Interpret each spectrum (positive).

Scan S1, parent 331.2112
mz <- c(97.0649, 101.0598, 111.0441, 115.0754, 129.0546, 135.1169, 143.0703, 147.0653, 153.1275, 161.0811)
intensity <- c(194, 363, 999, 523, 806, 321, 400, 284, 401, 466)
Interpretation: Low-mass fragments fit 161.0811 C7H13O4+, 153.1275 C10H17O+, 147.0653 C6H11O4+, 143.0703 C7H11O3+, 135.1169 C10H15+, 129.0546 C6H9O3+, 115.0754 C6H11O2+, 111.0441 C6H7O2+, 101.0598 C5H9O2+, 97.0649 C6H9O+. No confident formula. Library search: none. RT = 9.7 min

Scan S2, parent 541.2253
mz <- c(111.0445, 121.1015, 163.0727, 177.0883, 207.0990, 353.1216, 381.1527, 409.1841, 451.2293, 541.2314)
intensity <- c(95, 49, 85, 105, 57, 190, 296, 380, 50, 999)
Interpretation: Low-mass fragments fit 121.1015 C9H13+, 111.0445 C6H7O2+. No confident formula. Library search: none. RT = 9.9 min

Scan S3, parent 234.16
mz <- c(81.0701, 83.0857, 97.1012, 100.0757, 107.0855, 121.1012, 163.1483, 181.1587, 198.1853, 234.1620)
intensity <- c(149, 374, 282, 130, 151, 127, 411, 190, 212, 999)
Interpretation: Low-mass fragments fit 163.1483 C12H19+, 121.1012 C9H13+, 107.0855 C8H11+, 100.0757 C5H10NO+, 97.1012 C7H13+, 83.0857 C6H11+, 81.0701 C6H9+. No confident formula. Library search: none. RT = 9.8 min

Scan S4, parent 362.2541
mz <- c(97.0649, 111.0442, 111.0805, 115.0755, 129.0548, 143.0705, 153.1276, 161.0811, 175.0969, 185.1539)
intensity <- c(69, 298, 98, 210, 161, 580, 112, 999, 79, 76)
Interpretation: Low-mass fragments fit 161.0811 C7H13O4+, 153.1276 C10H17O+, 143.0705 C7H11O3+, 129.0548 C6H9O3+, 115.0755 C6H11O2+, 111.0805 C7H11O+, 111.0442 C6H7O2+, 97.0649 C6H9O+. No confident formula. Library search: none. RT = 10.4 min

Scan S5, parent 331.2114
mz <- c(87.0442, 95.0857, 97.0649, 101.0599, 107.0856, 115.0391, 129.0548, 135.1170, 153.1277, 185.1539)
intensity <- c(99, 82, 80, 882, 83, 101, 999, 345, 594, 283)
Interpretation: Low-mass fragments fit 153.1277 C10H17O+, 135.1170 C10H15+, 129.0548 C6H9O3+, 115.0391 C5H7O3+, 107.0856 C8H11+, 101.0599 C5H9O2+, 97.0649 C6H9O+, 95.0857 C7H11+, 87.0442 C4H7O2+. No confident formula. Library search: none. RT = 10.3 min

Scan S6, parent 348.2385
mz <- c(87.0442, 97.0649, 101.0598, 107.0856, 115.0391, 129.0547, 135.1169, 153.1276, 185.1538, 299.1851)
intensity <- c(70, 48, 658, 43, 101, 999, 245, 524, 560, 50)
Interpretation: Low-mass fragments fit 153.1276 C10H17O+, 135.1169 C10H15+, 129.0547 C6H9O3+, 115.0391 C5H7O3+, 101.0598 C5H9O2+, 87.0442 C4H7O2+. No confident formula. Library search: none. RT = 10.3 min

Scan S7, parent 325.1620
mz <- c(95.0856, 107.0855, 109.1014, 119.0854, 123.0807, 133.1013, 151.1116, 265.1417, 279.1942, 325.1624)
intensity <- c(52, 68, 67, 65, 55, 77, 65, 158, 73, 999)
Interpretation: Low-mass fragments fit 151.1116 C10H15O+, 133.1013 C10H13+, 123.0807 C8H11O+, 119.0854 C9H11+, 109.1014 C8H13+, 107.0855 C8H11+, 95.0856 C7H11+. No confident formula. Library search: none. RT = 9.4 min

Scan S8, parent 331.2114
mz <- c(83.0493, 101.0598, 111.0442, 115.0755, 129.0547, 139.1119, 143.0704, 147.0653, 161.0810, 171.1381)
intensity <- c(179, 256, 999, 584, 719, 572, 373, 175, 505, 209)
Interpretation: Low-mass fragments fit 171.1381 C10H19O2+, 161.0810 C7H13O4+, 147.0653 C6H11O4+, 143.0704 C7H11O3+, 139.1119 C9H15O+, 129.0547 C6H9O3+, 115.0755 C6H11O2+, 111.0442 C6H7O2+, 101.0598 C5H9O2+, 83.0493 C5H7O+. No confident formula. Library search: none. RT = 10.2 min

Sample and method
Source given for the study: environmental samples
Acquired on: Q Exactive
Latitude and longitude as deposited: 34.85 N, 121.40 W
Method: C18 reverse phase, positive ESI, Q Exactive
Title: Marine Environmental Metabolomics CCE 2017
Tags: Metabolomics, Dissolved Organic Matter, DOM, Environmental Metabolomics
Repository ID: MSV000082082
